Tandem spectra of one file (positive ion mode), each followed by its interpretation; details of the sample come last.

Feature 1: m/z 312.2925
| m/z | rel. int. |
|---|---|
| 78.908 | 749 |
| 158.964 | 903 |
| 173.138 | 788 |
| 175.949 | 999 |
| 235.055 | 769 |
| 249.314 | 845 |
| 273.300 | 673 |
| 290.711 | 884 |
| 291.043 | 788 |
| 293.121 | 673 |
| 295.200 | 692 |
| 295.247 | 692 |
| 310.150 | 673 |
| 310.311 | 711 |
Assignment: Ion formula probably C19H38NO2+. A better scan would help confirm this. Observed at 581 s.

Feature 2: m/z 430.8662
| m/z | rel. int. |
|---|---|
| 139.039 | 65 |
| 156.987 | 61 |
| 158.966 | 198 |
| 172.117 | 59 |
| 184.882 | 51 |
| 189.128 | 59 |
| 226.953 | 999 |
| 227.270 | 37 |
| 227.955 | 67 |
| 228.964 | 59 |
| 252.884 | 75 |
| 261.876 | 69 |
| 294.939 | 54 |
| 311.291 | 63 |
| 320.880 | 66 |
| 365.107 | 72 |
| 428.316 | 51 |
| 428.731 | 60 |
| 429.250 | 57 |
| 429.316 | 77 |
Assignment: Likely inorganic or metal-containing ion. Observed at 657 s.

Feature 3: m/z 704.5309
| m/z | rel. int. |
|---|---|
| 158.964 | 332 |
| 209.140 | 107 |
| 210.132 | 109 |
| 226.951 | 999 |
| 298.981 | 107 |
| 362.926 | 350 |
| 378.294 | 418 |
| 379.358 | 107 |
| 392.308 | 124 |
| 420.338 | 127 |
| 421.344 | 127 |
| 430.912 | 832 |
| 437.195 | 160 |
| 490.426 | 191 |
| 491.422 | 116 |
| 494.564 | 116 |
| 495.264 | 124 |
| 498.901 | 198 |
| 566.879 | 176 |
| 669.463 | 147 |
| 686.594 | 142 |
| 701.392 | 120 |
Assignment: Ion formula probably C39H76O8P+. What was isolated is the M+1 isotope of that ion. Observed at 688 s.

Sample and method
Organism: Cyanobacteria
Instrument: maXis
Preparation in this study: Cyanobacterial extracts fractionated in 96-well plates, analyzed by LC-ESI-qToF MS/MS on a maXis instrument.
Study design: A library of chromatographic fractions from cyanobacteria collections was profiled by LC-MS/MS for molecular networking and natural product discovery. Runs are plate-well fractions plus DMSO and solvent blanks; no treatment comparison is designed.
Method: LC-ESI-qToF MS/MS, maXis
Dataset: Cyanobacteria
Repository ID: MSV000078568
